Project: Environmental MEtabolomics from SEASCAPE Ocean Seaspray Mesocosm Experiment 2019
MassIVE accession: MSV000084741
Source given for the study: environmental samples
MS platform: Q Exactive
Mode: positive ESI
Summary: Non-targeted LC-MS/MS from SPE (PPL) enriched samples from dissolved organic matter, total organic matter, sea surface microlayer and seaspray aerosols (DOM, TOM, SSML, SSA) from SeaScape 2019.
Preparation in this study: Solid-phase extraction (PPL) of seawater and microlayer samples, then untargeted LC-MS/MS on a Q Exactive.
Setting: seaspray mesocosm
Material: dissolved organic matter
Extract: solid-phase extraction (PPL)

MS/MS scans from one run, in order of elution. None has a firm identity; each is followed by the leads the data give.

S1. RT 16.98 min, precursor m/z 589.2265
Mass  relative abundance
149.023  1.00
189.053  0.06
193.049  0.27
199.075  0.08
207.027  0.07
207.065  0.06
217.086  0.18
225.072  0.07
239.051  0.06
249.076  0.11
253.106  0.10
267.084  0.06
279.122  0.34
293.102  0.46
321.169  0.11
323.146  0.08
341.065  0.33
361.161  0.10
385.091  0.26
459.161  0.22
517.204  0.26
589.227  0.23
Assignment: Ion C28H38NaO12+, likely [M+Na]+ of C28H38O12; structure open. This scan alone may not settle the call. Estimated probability 0.80.
Peaks: 149.023 C8H5O3+ | 193.049 C10H9O4+ | 199.075 C13H11O2+ | 207.065 C11H11O4+ | 217.086 C13H13O3+ | 225.072 C9H14NaO5+ | 249.076 C13H13O5+ | 253.106 C13H17O5+ | 267.084 C11H16NaO6+ | 279.122 C15H19O5+ | 293.102 C15H17O6+ | 321.169 C18H25O5+ | 323.146 C15H24NaO6+ | 361.161 C18H26NaO6+ | 459.161 C22H28NaO9+ | 517.204 C25H34NaO10+ (C3H4O2 lost) | 589.227 C28H38NaO12+ precursor

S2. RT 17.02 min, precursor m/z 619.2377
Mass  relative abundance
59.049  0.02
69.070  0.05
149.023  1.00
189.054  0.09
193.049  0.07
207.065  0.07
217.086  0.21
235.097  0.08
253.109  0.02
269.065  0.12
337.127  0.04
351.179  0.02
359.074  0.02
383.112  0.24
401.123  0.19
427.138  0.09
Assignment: Ion formula probably C31H39O13+. Estimated probability 0.76.
Peaks: 69.070 C5H9+ | 149.023 C8H5O3+ | 189.054 C11H9O3+ | 193.049 C10H9O4+ | 207.065 C11H11O4+ | 217.086 C13H13O3+ | 235.097 C13H15O4+ | 269.065 C12H13O7+ | 337.127 C17H21O7+ | 383.112 C21H19O7+ | 401.123 C21H21O8+ | 427.138 C23H23O8+

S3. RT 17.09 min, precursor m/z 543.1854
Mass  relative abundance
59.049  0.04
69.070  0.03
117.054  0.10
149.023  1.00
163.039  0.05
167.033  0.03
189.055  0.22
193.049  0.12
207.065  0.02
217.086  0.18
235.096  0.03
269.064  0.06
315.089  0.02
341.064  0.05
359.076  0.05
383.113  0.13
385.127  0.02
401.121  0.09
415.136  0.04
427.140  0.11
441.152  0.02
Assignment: Ion C28H31O11+, likely [M+H]+ of C28H30O11; structure open. Estimated probability 0.74.
Peaks: 59.049 C3H7O+ | 117.054 C5H9O3+ | 149.023 C8H5O3+ | 163.039 C9H7O3+ | 189.055 C11H9O3+ | 193.049 C10H9O4+ | 217.086 C13H13O3+ | 341.064 C18H13O7+ | 359.076 C18H15O8+ | 383.113 C21H19O7+ | 401.121 C21H21O8+

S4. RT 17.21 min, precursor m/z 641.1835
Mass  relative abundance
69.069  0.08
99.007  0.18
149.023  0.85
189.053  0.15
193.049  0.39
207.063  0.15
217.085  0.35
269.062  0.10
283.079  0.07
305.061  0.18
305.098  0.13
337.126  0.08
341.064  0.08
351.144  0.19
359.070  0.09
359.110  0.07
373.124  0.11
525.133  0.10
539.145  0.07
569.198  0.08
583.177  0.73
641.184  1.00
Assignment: Ion C30H34NaO14+, likely [M+Na]+ of C30H34O14; structure open. Estimated probability 0.81.
Peaks: 69.069 C5H9+ | 99.007 C4H3O3+ | 149.023 C8H5O3+ | 189.053 C9H10NaO3+ | 193.049 C10H9O4+ | 207.063 C9H12NaO4+ | 217.085 C13H13O3+ | 269.062 C10H14NaO7+ | 283.079 C11H16NaO7+ | 337.126 C15H22NaO7+ | 341.064 C18H13O7+ | 351.144 C18H23O7+ | 359.110 C17H20NaO7+ | 373.124 C18H22NaO7+ | 569.198 C28H34NaO11+ (C2O3 lost) | 583.177 C28H32NaO12+ (C2H2O2 lost) | 641.184 C30H34NaO14+ precursor

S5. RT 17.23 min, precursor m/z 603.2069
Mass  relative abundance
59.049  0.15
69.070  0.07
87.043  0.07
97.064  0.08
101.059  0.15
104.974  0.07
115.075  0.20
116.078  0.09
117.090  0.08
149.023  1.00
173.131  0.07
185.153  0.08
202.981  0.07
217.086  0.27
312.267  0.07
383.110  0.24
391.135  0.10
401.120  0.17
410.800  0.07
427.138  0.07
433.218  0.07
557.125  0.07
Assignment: Ion formula probably C30H35O13+. Estimated probability 0.59.
Peaks: 59.049 C3H7O+ | 69.070 C5H9+ | 87.043 C4H7O2+ | 97.064 C6H9O+ | 101.059 C5H9O2+ | 115.075 C6H11O2+ | 117.090 C6H13O2+ | 149.023 C8H5O3+ | 185.153 C11H21O2+ | 217.086 C13H13O3+ | 427.138 C23H23O8+

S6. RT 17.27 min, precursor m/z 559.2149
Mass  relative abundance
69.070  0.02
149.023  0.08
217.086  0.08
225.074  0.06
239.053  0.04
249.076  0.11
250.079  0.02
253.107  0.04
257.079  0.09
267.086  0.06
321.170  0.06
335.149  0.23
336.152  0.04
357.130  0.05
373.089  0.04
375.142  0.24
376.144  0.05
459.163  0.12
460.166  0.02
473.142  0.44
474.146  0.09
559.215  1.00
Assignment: Ion C27H36NaO11+, likely [M+Na]+ of C27H36O11; structure open. Estimated probability 0.86.
Peaks: 69.070 C5H9+ | 149.023 C8H5O3+ | 217.086 C13H13O3+ | 225.074 C9H14NaO5+ | 239.053 C9H12NaO6+ | 249.076 C13H13O5+ | 253.107 C13H17O5+ | 257.079 C13H14NaO4+ | 267.086 C13H15O6+ | 321.170 C18H25O5+ | 335.149 C18H23O6+ | 357.130 C18H22NaO6+ | 373.089 C17H18NaO8+ | 375.142 C18H24NaO7+ | 559.215 C27H36NaO11+ precursor

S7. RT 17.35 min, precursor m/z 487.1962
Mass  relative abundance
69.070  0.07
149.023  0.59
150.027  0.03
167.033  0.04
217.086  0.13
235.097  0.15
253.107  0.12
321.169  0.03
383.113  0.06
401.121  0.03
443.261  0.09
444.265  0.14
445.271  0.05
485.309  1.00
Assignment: Ion formula C26H31O9+; adduct and structure open. This scan alone may not settle the call.

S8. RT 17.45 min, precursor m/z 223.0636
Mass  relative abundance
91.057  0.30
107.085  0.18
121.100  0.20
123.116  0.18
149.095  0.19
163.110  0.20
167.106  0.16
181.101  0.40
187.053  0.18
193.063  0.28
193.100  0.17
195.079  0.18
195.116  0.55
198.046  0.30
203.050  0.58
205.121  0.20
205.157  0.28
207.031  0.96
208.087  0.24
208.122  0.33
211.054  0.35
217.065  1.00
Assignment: Small ions: 107.085 C8H11+.

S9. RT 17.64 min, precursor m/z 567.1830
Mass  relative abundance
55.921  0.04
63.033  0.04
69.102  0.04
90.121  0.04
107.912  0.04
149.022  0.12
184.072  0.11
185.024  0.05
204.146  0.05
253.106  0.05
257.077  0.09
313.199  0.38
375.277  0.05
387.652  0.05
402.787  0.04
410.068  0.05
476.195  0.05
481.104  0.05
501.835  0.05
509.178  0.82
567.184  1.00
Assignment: Ion formula probably C28H32NaO11+. Estimated probability 0.72.
Peaks: 184.072 C9H12O4+• | 253.106 C13H17O5+ | 257.077 C13H14NaO4+ | 509.178 C26H30NaO9+ (C2H2O2 lost) | 567.184 C28H32NaO11+ precursor

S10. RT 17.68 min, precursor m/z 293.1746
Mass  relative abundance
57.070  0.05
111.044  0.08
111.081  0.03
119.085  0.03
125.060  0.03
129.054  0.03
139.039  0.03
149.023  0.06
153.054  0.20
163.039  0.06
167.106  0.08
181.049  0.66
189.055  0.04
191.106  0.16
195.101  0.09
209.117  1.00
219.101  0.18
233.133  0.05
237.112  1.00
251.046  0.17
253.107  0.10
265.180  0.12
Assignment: Ion C17H25O4+, likely [M+H]+ of C17H24O4; structure open. Estimated probability 0.82.
Peaks: 57.070 C4H9+ | 111.044 C6H7O2+ | 149.023 C8H5O3+ | 153.054 C8H9O3+ | 163.039 C9H7O3+ | 167.106 C10H15O2+ | 181.049 C9H9O4+ | 191.106 C12H15O2+ | 195.101 C11H15O3+ (C6H10O lost) | 209.117 C12H17O3+ (C5H8O lost) | 219.101 C13H15O3+ (C4H10O lost) | 237.112 C13H17O4+ (C4H8 lost) | 265.180 C16H25O3+ (CO lost)

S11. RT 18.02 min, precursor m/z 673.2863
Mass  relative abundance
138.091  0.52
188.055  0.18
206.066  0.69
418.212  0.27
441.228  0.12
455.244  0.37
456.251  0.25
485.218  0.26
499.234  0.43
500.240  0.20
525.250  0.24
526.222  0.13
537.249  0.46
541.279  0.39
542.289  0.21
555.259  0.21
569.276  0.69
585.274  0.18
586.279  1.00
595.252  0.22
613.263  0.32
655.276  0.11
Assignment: Ion C36H41N4O9+, likely [M+H]+ of C36H40N4O9; structure open. Estimated probability 0.73.
Peaks: 138.091 C8H12NO+ | 188.055 C7H10NO5+ | 206.066 C7H12NO6+ | 418.212 C25H28N3O3+ | 485.218 C28H29N4O4+ | 526.222 C32H32NO6+ | 542.289 C34H40NO5+ | 586.279 C35H40NO7+ (CHN3O2 lost) | 595.252 C31H37N3O9+• | 613.263 C34H37N4O7+ (C2H4O2 lost) | 655.276 C36H39N4O8+ (H2O lost)

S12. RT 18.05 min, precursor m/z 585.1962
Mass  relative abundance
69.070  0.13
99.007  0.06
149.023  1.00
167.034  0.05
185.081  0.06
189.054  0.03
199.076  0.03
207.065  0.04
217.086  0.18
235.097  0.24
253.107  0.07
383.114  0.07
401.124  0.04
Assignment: Ion C30H33O12+, likely [M+H]+ of C30H32O12; structure open. Likely class: Carboxylic acids and derivatives. Estimated probability 0.84.
Peaks: 69.070 C5H9+ | 99.007 C4H3O3+ | 149.023 C8H5O3+ | 167.034 C8H7O4+ | 185.081 C9H13O4+ | 207.065 C11H11O4+ | 217.086 C13H13O3+ | 235.097 C13H15O4+ | 253.107 C13H17O5+

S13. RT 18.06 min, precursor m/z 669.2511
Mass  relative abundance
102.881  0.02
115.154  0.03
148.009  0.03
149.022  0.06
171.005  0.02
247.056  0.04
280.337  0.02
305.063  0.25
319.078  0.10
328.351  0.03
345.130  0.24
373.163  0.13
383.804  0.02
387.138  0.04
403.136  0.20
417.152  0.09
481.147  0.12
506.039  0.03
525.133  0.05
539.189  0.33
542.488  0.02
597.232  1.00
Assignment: Ion formula probably C33H42NaO13+. Estimated probability 0.58.
Peaks: 149.022 C8H5O3+ | 305.063 C13H14NaO7+ | 319.078 C14H16NaO7+ | 345.130 C17H22NaO6+ | 403.136 C19H24NaO8+ | 597.232 C32H37O11+ (CH5NaO2 lost)

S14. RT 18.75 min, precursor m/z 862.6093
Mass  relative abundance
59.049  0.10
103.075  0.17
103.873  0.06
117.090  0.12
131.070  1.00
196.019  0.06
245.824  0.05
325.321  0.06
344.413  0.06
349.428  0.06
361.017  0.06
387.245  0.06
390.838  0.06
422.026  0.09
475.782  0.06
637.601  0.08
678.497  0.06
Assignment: Small ions: 131.070 C6H11O3+, 59.049 C3H7O+.

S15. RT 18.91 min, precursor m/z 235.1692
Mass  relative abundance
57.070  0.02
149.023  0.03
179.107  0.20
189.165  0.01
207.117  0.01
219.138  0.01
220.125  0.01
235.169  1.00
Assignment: [M+H]+ of C15H22O2, probably 3,5-Ditert-butyl-4-hydroxybenzaldehyde, CC(C)(C)c1cc(C=O)cc(C(C)(C)C)c1O. Estimated probability 0.73.
Peaks: 57.070 C4H9+ | 179.107 C11H15O2+ (C4H8 lost) | 235.169 C15H23O2+ precursor
Chance of each structure for C15H22O2 [M+H]+: 73% 3,5-Ditert-butyl-4-hydroxybenzaldehyde, CC(C)(C)c1cc(C=O)cc(C(C)(C)C)c1O | 19% 3,5-Di-tert-butylsalicylaldehyde, CC(C)(C)c1cc(C=O)c(O)c(C(C)(C)C)c1 | 8% none of these
